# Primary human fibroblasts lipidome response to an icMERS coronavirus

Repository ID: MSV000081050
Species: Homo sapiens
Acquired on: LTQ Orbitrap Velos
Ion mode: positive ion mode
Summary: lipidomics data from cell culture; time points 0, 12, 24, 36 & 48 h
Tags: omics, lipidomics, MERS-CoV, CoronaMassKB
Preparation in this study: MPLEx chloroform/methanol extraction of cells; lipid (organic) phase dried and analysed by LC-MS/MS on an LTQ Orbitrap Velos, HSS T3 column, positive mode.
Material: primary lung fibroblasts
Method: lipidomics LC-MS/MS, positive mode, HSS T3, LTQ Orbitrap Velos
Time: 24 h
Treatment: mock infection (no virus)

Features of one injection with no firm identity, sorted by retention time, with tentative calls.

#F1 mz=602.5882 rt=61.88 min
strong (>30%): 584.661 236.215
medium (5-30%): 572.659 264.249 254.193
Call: Composition C40H76NO2+; not identified further. A better scan would help confirm this. Much of the strong signal is not assigned to this ion.

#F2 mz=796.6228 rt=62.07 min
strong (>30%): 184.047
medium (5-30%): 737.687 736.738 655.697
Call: Best ion formula, uncertain: C46H87NO7P+. Much of the strong signal is not assigned to this ion.

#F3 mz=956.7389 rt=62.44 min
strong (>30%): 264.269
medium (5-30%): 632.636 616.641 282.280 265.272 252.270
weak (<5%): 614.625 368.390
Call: Tentatively the lipid Hex2Cer 42:1;O2 (C54H103NO13, [M+H-H2O]+).
Annotated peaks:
  632.636 C42H82NO2+
  616.641 C42H82NO+
  614.625 C42H80NO+
  282.280 C18H36NO+
  264.269 C18H34N+
  252.270 C17H34N+

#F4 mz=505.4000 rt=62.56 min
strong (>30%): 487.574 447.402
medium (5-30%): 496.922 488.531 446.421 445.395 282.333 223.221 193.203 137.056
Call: Best ion formula, uncertain: C30H53N2O4+. A better scan would help confirm this. Much of the strong signal is not assigned to this ion.

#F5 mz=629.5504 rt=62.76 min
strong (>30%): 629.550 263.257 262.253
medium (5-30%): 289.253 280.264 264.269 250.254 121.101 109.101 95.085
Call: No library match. Formula: undetermined. Small ions: 121.101 C9H13+, 109.101 C8H13+, 95.085 C7H11+.

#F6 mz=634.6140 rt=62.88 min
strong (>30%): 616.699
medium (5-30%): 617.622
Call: Composition C41H80NO3+; not identified further. A better scan would help confirm this. Much of the strong signal is not assigned to this ion.

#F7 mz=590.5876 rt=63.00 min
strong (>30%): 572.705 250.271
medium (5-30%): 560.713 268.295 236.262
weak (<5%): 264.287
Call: Composition C39H76NO2+; not identified further. A better scan would help confirm this. Much of the strong signal is not assigned to this ion.

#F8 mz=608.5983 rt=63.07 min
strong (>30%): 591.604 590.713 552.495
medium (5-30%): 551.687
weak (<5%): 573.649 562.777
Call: Best ion formula, uncertain: C39H78NO3+. This ion alone may not settle the call. Much of the strong signal is not assigned to this ion.

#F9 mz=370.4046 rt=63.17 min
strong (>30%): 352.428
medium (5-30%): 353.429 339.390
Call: Best ion formula, uncertain: C24H52NO+. A better scan would help confirm this. Much of the strong signal is not assigned to this ion.

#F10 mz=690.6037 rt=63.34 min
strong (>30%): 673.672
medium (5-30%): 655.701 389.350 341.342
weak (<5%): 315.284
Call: Reads as inorganic or metal-containing ion.

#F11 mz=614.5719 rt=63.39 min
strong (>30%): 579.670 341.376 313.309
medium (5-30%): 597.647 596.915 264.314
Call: Composition C37H76NO5+; not identified further. A better scan would help confirm this. Much of the strong signal is not assigned to this ion.

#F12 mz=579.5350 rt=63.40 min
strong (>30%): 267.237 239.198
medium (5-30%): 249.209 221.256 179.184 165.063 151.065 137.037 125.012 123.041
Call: Composition C37H71O4+; not identified further. A better scan would help confirm this.

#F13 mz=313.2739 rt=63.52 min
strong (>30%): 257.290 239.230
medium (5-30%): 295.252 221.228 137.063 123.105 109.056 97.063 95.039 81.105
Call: Best ion formula, uncertain: C19H37O3+. A better scan would help confirm this. Much of the strong signal is not assigned to this ion.

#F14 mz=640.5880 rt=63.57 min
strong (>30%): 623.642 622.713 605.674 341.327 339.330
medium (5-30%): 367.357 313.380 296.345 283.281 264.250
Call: Best ion formula, uncertain: C39H78NO5+. Much of the strong signal is not assigned to this ion.

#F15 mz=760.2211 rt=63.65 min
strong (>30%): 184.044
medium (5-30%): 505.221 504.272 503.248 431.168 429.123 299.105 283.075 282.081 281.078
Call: Reads as siloxane background ion. A better scan would help confirm this.

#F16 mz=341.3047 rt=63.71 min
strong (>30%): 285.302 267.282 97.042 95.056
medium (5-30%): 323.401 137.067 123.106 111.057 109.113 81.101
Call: Composition C21H41O3+; not identified further. A better scan would help confirm this. Much of the strong signal is not assigned to this ion.

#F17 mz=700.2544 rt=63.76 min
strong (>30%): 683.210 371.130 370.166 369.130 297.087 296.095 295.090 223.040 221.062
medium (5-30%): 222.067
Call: Reads as siloxane background ion. A better scan would help confirm this.

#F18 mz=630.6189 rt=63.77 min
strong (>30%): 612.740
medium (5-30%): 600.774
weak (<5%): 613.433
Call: Composition C42H80NO2+; not identified further. A better scan would help confirm this. Much of the strong signal is not assigned to this ion.

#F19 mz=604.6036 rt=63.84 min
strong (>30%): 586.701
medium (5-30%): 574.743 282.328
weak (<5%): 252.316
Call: Best ion formula, uncertain: C40H78NO2+. A better scan would help confirm this. Much of the strong signal is not assigned to this ion.

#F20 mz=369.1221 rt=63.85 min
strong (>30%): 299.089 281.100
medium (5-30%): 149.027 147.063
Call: Reads as siloxane background ion. A better scan would help confirm this.

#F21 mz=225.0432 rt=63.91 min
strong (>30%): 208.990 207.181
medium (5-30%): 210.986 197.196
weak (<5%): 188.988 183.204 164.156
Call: Reads as siloxane background ion. A better scan would help confirm this.

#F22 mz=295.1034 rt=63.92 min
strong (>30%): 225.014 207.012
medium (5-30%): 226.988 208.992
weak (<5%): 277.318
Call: Reads as siloxane background ion. A better scan would help confirm this.

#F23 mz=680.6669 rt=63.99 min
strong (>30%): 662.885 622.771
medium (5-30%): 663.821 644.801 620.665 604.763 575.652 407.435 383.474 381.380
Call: Reads as inorganic or metal-containing ion.

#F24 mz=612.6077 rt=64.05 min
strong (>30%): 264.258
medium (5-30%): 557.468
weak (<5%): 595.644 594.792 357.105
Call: Best ion formula, uncertain: C42H78NO+. This ion alone may not settle the call. Much of the strong signal is not assigned to this ion.

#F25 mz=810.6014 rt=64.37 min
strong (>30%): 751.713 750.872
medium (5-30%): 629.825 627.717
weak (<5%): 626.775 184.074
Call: Composition C46H85NO8P+; not identified further. A better scan would help confirm this. Much of the strong signal is not assigned to this ion.

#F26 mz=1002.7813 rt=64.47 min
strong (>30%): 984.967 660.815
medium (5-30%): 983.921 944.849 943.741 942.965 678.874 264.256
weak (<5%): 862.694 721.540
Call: Best ion formula, uncertain: C56H108NO13+. A better scan would help confirm this. Much of the strong signal is not assigned to this ion.

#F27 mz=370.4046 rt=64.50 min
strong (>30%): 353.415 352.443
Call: Composition C24H52NO+; not identified further. A better scan would help confirm this.

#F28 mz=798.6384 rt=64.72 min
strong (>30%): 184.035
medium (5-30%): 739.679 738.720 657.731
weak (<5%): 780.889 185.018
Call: Best ion formula, uncertain: C46H89NO7P+.

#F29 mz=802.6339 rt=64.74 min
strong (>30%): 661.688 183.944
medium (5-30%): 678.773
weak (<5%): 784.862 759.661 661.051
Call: Best ion formula, uncertain: C45H89NO8P+. Much of the strong signal is not assigned to this ion.

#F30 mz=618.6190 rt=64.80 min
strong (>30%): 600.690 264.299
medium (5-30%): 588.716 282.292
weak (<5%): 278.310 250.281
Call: Composition C41H80NO2+; not identified further. A better scan would help confirm this. Much of the strong signal is not assigned to this ion.
